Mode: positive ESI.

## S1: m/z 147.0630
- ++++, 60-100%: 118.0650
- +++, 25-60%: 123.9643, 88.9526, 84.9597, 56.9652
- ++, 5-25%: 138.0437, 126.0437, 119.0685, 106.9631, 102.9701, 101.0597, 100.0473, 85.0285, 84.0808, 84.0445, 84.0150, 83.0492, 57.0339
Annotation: Tentative composition C9H8NO+. What was isolated is the M+1 isotope of that ion. RT 57 s.

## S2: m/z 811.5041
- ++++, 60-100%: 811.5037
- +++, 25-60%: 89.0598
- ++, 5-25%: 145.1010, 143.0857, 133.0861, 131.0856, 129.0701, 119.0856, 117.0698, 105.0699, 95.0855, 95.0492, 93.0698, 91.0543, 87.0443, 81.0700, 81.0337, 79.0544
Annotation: [M+Na]+ of C38H76O16; best candidate, uncertain: CCCCCCCCCC(=O)OCCOCCOCCOCCOCCOCCOCCOCCOCCOCCOCCOCCOCCOCCO. Likely class: Fatty Acyls. This ion alone may not settle the call. (p = 0.67). RT 355 s.
Peak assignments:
79.0544 C6H7+
81.0337 C5H5O+
81.0700 C6H9+
87.0443 C4H7O2+
89.0598 C4H9O2+
91.0543 C7H7+
93.0698 C7H9+
95.0492 C6H7O+
95.0855 C7H11+
105.0699 C8H9+
117.0698 C9H9+
119.0856 C9H11+
129.0701 C10H9+
131.0856 C10H11+
143.0857 C11H11+
145.1010 C11H13+
811.5037 C38H76NaO16+ precursor

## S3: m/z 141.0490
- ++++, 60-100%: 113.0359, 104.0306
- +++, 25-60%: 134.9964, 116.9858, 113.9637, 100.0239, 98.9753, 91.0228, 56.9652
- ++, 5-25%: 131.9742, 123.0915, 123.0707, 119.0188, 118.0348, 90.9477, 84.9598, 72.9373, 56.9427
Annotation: No formula scored well. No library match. RT 26 s.

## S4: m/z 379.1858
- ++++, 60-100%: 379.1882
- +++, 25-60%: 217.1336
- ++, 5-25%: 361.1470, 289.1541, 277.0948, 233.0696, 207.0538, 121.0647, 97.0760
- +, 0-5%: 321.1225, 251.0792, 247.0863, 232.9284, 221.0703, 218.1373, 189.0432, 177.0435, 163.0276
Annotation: Neutral losses: C6H10O5 to 217.1336. Fragments with one fitting formula: 121.0647 C8H9O+, 97.0760 C5H9N2+. No formula scored well. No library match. RT 73 s.

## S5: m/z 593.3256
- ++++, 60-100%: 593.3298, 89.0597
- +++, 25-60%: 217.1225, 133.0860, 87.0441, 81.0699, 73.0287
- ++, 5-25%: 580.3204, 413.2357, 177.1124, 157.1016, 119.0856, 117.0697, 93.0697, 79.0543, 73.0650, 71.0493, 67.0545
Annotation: Likely formula C30H50O10 ([M+Na]+, ion C30H50NaO10+). This ion alone may not settle the call. (p = 0.77). RT 267 s.
Peak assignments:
67.0545 C5H7+
71.0493 C4H7O+
73.0287 C3H5O2+
73.0650 C4H9O+
79.0543 C6H7+
81.0699 C6H9+
87.0441 C4H7O2+
89.0597 C4H9O2+
93.0697 C7H9+
117.0697 C9H9+
119.0856 C9H11+
157.1016 C12H13+
177.1124 C8H17O4+
217.1225 C14H17O2+
593.3298 C30H50NaO10+ precursor

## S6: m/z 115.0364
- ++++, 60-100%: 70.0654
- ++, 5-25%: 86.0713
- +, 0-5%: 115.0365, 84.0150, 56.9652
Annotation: No formula scored well. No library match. RT 18 s.

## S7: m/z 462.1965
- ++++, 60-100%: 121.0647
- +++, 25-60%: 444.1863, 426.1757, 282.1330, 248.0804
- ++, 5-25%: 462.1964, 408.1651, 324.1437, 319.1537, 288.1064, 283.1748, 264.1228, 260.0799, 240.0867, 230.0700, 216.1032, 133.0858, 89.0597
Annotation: Tentative composition C20H32NO11+. (p = 0.61). RT 23 s.
Peak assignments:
89.0597 C4H9O2+
121.0647 C8H9O+
240.0867 C11H14NO5+
264.1228 C14H18NO4+
282.1330 C14H20NO5+
283.1748 C12H27O7+
288.1064 C12H18NO7+
319.1537 C18H23O5+
324.1437 C16H22NO6+
408.1651 C20H26NO8+ (loss of 3 H2O)
426.1757 C20H28NO9+ (loss of 2 H2O)
444.1863 C20H30NO10+ (loss of H2O)
462.1964 C20H32NO11+ precursor

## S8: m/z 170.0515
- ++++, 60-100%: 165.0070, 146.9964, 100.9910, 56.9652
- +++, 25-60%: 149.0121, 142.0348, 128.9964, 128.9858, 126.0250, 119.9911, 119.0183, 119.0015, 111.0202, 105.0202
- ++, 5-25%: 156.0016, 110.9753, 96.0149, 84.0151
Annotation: No formula scored well. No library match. RT 22 s.

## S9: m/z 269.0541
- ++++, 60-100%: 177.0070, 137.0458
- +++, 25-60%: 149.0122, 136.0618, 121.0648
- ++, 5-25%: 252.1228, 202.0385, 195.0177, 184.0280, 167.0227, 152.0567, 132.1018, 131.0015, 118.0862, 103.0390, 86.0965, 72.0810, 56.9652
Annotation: Fragments with one fitting formula: 137.0458 C5H5N4O+, 136.0618 C5H6N5+, 132.1018 C6H14NO2+, 121.0648 C8H9O+, 118.0862 C5H12NO2+, 103.0390 C4H7O3+, 86.0965 C5H12N+, 72.0810 C4H10N+. Often a marker: 136.0618 (protonated adenine); isomers are possible. No formula scored well. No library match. RT 22 s.

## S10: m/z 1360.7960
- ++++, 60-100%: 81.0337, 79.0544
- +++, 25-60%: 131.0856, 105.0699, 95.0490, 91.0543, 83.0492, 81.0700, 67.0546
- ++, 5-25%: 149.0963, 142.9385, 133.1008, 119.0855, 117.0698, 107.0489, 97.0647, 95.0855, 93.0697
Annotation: Fragments with one fitting formula: 149.0963 C10H13O+, 131.0856 C10H11+, 119.0855 C9H11+, 117.0698 C9H9+, 105.0699 C8H9+, 97.0647 C6H9O+, 95.0855 C7H11+, 95.0490 C6H7O+, 93.0697 C7H9+, 91.0543 C7H7+, 83.0492 C5H7O+, 81.0700 C6H9+, 81.0337 C5H5O+, 79.0544 C6H7+, 67.0546 C5H7+. Often a marker: 91.0543 (benzyl or tropylium); isomers are possible. No formula scored well. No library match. RT 297 s.

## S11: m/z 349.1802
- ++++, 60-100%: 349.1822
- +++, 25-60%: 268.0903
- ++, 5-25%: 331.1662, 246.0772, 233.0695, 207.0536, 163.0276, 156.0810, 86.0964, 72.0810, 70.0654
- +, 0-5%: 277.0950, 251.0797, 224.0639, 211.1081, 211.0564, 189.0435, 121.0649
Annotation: Fragments with one fitting formula: 156.0810 C11H10N+, 121.0649 C8H9O+, 86.0964 C5H12N+, 72.0810 C4H10N+, 70.0654 C4H8N+. Often a marker: 70.0654 (proline immonium); isomers are possible. No formula scored well. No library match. RT 151 s.

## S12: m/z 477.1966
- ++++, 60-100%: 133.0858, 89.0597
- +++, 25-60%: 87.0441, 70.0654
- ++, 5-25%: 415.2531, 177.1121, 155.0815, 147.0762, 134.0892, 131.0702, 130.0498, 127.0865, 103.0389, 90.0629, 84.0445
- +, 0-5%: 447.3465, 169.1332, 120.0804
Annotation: Fragments with one fitting formula: 155.0815 C7H11N2O2+, 147.0762 C5H11N2O3+, 131.0702 C6H11O3+, 130.0498 C5H8NO3+, 127.0865 C6H11N2O+, 103.0389 C4H7O3+, 89.0597 C4H9O2+, 87.0441 C4H7O2+, 84.0445 C4H6NO+, 70.0654 C4H8N+. Often a marker: 89.0597 (polyethylene glycol unit), 70.0654 (proline immonium); isomers are possible. No formula scored well. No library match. RT 149 s.

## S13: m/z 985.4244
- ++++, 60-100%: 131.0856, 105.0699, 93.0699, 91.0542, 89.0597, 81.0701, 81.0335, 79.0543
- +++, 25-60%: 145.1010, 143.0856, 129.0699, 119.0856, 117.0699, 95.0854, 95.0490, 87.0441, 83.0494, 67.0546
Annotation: Fragments with one fitting formula: 145.1010 C11H13+, 143.0856 C11H11+, 131.0856 C10H11+, 129.0699 C10H9+, 119.0856 C9H11+, 117.0699 C9H9+, 105.0699 C8H9+, 95.0854 C7H11+, 95.0490 C6H7O+, 93.0699 C7H9+, 91.0542 C7H7+, 89.0597 C4H9O2+, 87.0441 C4H7O2+, 83.0494 C5H7O+, 81.0701 C6H9+, 81.0335 C5H5O+, 79.0543 C6H7+, 67.0546 C5H7+. Often a marker: 91.0542 (benzyl or tropylium), 89.0597 (polyethylene glycol unit); isomers are possible. No formula scored well. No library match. RT 372 s.

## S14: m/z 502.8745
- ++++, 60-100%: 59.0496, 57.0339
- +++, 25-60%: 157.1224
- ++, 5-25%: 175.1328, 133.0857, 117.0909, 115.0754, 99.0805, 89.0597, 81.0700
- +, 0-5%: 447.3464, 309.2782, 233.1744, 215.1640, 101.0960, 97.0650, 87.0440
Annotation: Fragments with one fitting formula: 157.1224 C9H17O2+, 117.0909 C6H13O2+, 115.0754 C6H11O2+, 99.0805 C6H11O+, 89.0597 C4H9O2+, 81.0700 C6H9+, 59.0496 C3H7O+, 57.0339 C3H5O+. Often a marker: 89.0597 (polyethylene glycol unit); isomers are possible. No formula scored well. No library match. RT 477 s.

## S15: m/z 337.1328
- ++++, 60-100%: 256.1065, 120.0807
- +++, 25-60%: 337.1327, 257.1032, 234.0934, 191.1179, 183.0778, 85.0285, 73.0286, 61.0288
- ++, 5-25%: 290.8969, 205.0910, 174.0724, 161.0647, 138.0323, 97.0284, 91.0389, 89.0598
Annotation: Neutral losses: C5H8O4 to 205.0910. Fragments with one fitting formula: 120.0807 C8H10N+, 97.0284 C5H5O2+, 91.0389 C3H7O3+, 89.0598 C4H9O2+, 85.0285 C4H5O2+, 73.0286 C3H5O2+, 61.0288 C2H5O2+. Often a marker: 120.0807 (phenylalanine immonium), 89.0598 (polyethylene glycol unit); isomers are possible. No formula scored well. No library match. RT 152 s.

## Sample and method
Organism or sample type: Homo sapiens
Mass spectrometer: Q Exactive
Study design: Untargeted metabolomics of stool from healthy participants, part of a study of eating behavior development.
This injection: extract: ethanol-water (9:1); material: stool; clinical group: healthy; method: C18 RP-UHPLC, Q Exactive, positive mode
Title: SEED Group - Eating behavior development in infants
